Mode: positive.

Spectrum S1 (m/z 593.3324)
107.0305 24
154.0579 24
180.0989 53
199.1410 26
207.0874 20
211.1235 59 C14H15N2+
212.1326 45
252.7517 20
258.1905 22
265.0190 21
271.1454 49
283.0655 20
283.1332 24 C18H19O3+
285.1548 77 C12H21N4O4+
303.1681 20
305.1848 23
317.1494 22
327.1664 22
343.1669 418
344.1182 23
344.1730 608
345.1781 283
346.1851 21
417.2434 24
457.6605 21
468.2513 171
469.2561 173 C28H37O6+
470.2701 115 C31H36NO3+
471.2057 21
471.2545 20
490.5135 21
577.3999 21
582.7828 23
590.3212 35
591.3197 90
593.3319 999 C33H45N4O6+ precursor
Annotation: C33H45N4O6+; most likely C33H44N4O6 as [M+H]+. No structure assigned. Likely class: Tetrapyrroles and derivatives. tR 3.7 min.
Chance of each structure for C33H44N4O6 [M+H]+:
- CCC1=C(C)C(=O)NC1CC1=NC(=Cc2[nH]c(CC3NC(=O)C(CC)C3C)c(C)c2CCC(=O)O)C(CCC(=O)O)=C1C (in silico): 12%
- CCC=C(C)C(Cc1[nH]c(C=C2N=C(CC3NC(=O)C(C)=C3CC)C(C)=C2CCC(=O)O)c(CCC(=O)O)c1C)NC=O: 4%
- not listed: 84%

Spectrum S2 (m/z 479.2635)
89.0603 39 C4H9O2+
99.0445 73 C5H7O2+
102.0692 34
133.0853 66 C6H13O3+
177.1148 48
179.0878 34
205.1252 30
209.1337 31
225.1313 69
231.1747 33
243.1364 58 C16H19O2+
247.1720 145
265.1798 67 C16H25O3+
267.1392 40
299.2007 41 C20H27O2+
315.1564 34
323.1696 33
327.2001 30
345.2068 43 C21H29O4+
347.1906 54
379.2273 48 C25H31O3+
383.2181 43
397.2474 34
401.2303 52 C24H33O5+ (C2H6O3 lost)
407.2256 92
419.2390 66
420.2464 32
425.2339 292 C26H33O5+ (3 H2O lost)
426.2380 81
433.2554 42 C25H37O6+ (CH2O2 lost)
443.2434 169 C26H35O6+ (2 H2O lost)
444.2513 40
461.2542 898 C26H37O7+ (H2O lost)
462.2578 220
465.2851 43
479.2630 999 C26H39O8+ precursor
Annotation: C26H39O8+; most likely C26H38O8 as [M+H]+. No structure assigned. tR 3.8 min.

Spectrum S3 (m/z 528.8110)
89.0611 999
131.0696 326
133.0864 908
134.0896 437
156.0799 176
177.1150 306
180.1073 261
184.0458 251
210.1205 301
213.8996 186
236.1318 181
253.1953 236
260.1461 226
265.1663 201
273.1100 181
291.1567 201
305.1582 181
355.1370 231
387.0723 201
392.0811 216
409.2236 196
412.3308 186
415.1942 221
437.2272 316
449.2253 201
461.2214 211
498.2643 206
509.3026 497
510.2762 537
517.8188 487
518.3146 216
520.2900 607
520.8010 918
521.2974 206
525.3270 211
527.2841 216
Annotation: Fragments with one fitting formula: 156.0799 C11H10N+, 133.0864 C6H13O3+. Commonly read as 133.0864 (polyethylene glycol unit), though other structures fit. Formula: undetermined. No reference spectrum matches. tR 3.3 min.

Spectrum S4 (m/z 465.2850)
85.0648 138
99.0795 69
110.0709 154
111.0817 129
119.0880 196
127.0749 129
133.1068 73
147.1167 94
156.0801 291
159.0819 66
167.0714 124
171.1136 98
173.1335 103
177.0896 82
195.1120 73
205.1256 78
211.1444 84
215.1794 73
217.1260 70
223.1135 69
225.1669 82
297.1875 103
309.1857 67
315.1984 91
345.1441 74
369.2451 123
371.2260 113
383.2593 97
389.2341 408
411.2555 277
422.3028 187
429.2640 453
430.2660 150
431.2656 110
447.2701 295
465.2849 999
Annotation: Best ion formula, uncertain: C26H41O7+. A better scan would help confirm this. tR 3.8 min.

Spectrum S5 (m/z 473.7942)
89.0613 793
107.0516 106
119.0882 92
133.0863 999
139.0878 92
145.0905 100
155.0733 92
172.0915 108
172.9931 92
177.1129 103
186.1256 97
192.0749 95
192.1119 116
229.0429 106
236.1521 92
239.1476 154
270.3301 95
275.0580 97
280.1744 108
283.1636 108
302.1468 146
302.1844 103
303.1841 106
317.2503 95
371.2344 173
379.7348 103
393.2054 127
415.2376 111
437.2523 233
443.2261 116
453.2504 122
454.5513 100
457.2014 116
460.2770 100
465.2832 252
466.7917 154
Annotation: Fragments with one fitting formula: 133.0863 C6H13O3+. Commonly read as 133.0863 (polyethylene glycol unit), though other structures fit. Formula: undetermined. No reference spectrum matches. tR 3.2 min.

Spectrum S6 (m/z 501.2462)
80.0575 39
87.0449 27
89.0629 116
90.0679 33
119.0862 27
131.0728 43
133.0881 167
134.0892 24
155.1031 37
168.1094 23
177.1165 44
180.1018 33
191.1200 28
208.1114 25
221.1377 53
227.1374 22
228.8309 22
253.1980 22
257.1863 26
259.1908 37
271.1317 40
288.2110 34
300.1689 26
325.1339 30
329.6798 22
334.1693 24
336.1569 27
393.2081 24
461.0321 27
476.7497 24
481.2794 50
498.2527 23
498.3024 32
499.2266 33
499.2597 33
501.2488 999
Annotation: Fragments with one fitting formula: 119.0862 C9H11+, 87.0449 C4H7O2+. Formula: undetermined. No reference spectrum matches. tR 3.8 min.

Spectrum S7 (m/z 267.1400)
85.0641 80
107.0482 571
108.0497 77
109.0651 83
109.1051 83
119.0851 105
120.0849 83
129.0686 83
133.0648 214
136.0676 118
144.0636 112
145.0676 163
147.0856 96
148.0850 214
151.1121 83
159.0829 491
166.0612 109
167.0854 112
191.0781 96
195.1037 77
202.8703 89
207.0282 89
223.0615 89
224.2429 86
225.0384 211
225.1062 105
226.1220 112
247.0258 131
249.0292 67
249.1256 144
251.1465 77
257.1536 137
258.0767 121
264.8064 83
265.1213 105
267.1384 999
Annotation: Fragments with one fitting formula: 151.1121 C10H15O+, 119.0851 C9H11+, 109.0651 C7H9O+. Formula: undetermined. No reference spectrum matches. tR 3.5 min.

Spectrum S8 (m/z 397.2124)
86.0964 21
89.0612 88
126.0918 52 C7H12NO+
133.0868 65
134.0921 28
166.0923 32
177.1138 30
180.1052 27
188.1046 65
197.0831 51
198.0898 36
212.1086 85
232.1284 21
254.1207 23
272.1286 999 C16H18NO3+
273.1319 229
395.2491 23
397.2135 446 C23H29N2O4+ precursor
Annotation: C23H29N2O4+; most likely C23H28N2O4 as [M+H]+. No structure assigned. A better scan would help confirm this. tR 3.2 min.

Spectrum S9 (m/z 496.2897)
89.0603 59 C4H9O2+
133.0859 102 C6H13O3+
144.0794 62
155.1011 66
183.1205 62
191.1028 54
191.7694 72
197.1302 62
207.1414 96
210.1195 148
221.1358 140
229.1590 87 C16H21O+
243.1512 53
247.1707 49
283.1735 63 C12H27O7+
329.1925 56
341.1758 110
365.2067 70
396.3287 261
397.3272 89
401.2289 71 C24H33O5+ (C2H9NO3 lost)
403.2129 49 C23H31O6+ (C3H11NO2 lost)
407.2226 119 C26H31O4+ (H11NO4 lost)
414.3425 539
415.3329 158
416.3484 79
418.3658 62
425.2243 56
443.2488 166 C22H37NO8+•
461.2549 440 C26H37O7+ (H2O + NH3 lost)
462.2534 109
479.2639 999 C26H39O8+ (NH3 lost)
480.2705 178 C26H40O8+•
481.2725 105
494.2371 100
494.2948 216
Annotation: Best ion formula, uncertain: C26H42NO8+. tR 3.8 min.

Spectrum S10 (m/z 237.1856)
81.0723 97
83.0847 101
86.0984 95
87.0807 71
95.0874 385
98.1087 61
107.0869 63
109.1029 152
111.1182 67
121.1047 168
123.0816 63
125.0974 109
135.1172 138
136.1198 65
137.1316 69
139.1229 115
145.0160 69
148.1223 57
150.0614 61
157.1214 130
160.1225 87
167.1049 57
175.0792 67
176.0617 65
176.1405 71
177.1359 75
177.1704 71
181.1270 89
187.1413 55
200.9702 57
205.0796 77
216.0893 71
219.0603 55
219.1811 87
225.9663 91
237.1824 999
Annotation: Fragments with one fitting formula: 137.1316 C10H17+, 135.1172 C10H15+, 87.0807 C5H11O+, 83.0847 C6H11+. Formula: undetermined. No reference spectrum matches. tR 3.3 min.

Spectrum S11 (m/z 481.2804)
99.0457 32
133.1020 33
139.0762 25
145.1019 21
157.1010 39 C12H13+
159.1189 22
173.1286 28
183.1193 32
185.1323 22
187.1126 32 C13H15O+
209.1343 25
225.1279 27 C16H17O+
225.1631 22
233.1576 22
243.1433 24
269.1555 29
311.1770 26
347.2202 22
363.2324 26 C25H31O2+
367.1911 22
381.2366 21
385.1987 25 C23H29O5+ (C3H12O3 lost)
385.2381 27 C24H33O4+ (C2H8O4 lost)
387.2159 22
403.2471 41 C24H35O5+ (C2H6O3 lost)
409.2360 70 C26H33O4+ (H8O4 lost)
421.2555 78 C24H37O6+ (C2H4O2 lost)
427.2464 113 C26H35O5+ (3 H2O lost)
435.2768 25
445.2562 81 C26H37O6+ (2 H2O lost)
446.2646 26
463.2696 586 C26H39O7+ (H2O lost)
464.2730 147
465.2709 26
479.2699 30
481.2809 999 C26H41O8+ precursor
Annotation: C26H41O8+; most likely C26H40O8 as [M+H]+. No structure assigned. tR 3.8 min.

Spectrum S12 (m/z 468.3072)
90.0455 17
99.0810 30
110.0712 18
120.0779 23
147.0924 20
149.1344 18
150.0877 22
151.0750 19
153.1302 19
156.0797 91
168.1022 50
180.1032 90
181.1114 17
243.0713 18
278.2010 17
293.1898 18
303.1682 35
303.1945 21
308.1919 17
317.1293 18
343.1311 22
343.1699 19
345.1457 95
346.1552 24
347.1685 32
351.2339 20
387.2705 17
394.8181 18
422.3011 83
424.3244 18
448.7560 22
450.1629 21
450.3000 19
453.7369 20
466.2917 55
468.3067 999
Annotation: Best ion formula, uncertain: C24H42N3O6+. A better scan would help confirm this. tR 3.6 min.

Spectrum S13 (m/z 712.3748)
89.0594 101 C4H9O2+
133.0844 356
149.0238 380 C8H5O3+
152.1157 110
163.0589 136 C6H11O5+
173.1243 202
184.0981 104
185.0882 125
193.0504 744 C10H9O4+
194.0569 139 C10H10O4+•
199.1316 116 C11H19O3+
201.1204 98
237.0786 255 C15H11NO2+•
252.1904 98
253.1477 107
289.1852 92
295.0627 107
324.0639 83
337.1628 83 C18H25O6+
339.1719 163 C25H23O+
343.1495 89 C27H19+
363.1952 83 C24H27O3+
379.9083 98
401.1399 136
402.1214 86 C13H24NO13+
439.2621 104
543.1151 89
545.8317 104
562.1675 89
595.3494 190
603.6798 107
633.2982 101 C29H47NO14+•
694.3267 116
695.3488 279 C32H55O16+ (NH3 lost)
696.2913 101
712.3786 999 C32H58NO16+ precursor
Annotation: Best ion formula, uncertain: C32H58NO16+. A better scan would help confirm this. tR 3.7 min.

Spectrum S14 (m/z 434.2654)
83.0862 53 C6H11+
86.0970 36 C5H12N+
126.0905 89 C7H12NO+
148.1006 32
168.1020 81 C9H14NO2+
177.1157 33
178.1201 34
180.1029 178
193.1037 74
194.1076 162 C15H14+•
195.1152 108 C15H15+
207.1173 34 C16H15+
217.1255 32
255.0315 35
263.1385 38 C14H19N2O3+
263.1793 103 C20H23+
279.1173 34
286.0951 33
291.1638 79
303.1721 87
308.1157 44
309.1814 330 C16H25N2O4+
310.1846 64
314.0972 56
323.1877 34 C21H25NO2+•
341.1877 38
344.1277 50
382.2393 34
410.4207 45
414.3035 33
416.2296 40 C23H32N2O5+•
417.2202 60
432.1968 48
432.2473 76
432.3511 120
434.2648 999 C23H36N3O5+ precursor
Annotation: Best ion formula, uncertain: C23H36N3O5+. A better scan would help confirm this. tR 3.5 min.
Chance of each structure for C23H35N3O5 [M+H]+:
- COCCOc1ccc(C(=O)NC2CN(C(=O)NC3CCCCC3)CCCC2O)cc1: 8%
- Methyl N-formylnorleucylleucylphenylalaninate, CCCCC(NC=O)C(=O)NC(CC(C)C)C(=O)NC(Cc1ccccc1)C(=O)OC: 3%
- not listed: 89%

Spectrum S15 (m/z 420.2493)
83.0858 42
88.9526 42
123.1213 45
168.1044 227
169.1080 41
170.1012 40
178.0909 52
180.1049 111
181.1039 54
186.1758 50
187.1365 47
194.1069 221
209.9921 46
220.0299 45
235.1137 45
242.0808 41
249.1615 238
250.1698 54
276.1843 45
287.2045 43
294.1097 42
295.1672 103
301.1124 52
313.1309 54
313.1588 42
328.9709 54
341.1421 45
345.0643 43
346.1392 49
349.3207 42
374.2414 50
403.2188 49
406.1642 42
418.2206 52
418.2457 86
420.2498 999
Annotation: Best ion formula, uncertain: C22H34N3O5+. A better scan would help confirm this. tR 3.3 min.

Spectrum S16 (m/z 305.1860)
86.0983 42
101.1083 55
113.0603 42 C6H9O2+
123.0806 38
124.0780 50
126.0902 104 C7H12NO+
127.0949 63
135.1168 38
137.0626 50
138.0921 48 C8H12NO+
142.0292 54
151.0936 35
158.1397 47
162.0892 54
166.0879 133
167.0931 35
168.1015 76 C9H14NO2+
180.1023 999 C10H14NO2+
181.1073 190
182.1219 39
196.9552 37
208.1467 50
211.0958 39
217.1083 83
217.1721 35
224.2154 41
233.1416 66
245.0912 50
245.1654 139 C15H21N2O+ (C2H4O2 lost)
254.1168 44
269.1758 35
279.1482 54
287.1811 42
292.1667 51
296.1317 60
305.1851 193 C17H25N2O3+ precursor
Annotation: C17H25N2O3+; most likely C17H24N2O3 as [M+H]+. No structure assigned. tR 3.2 min.

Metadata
Species: Homo sapiens
Mass spectrometer: maXis
Study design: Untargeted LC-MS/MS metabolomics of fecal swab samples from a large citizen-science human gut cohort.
Material: feces
Extract: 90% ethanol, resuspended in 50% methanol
Clinical group: unhealthy (not otherwise specified)
Study: AmericanGut3K dataset
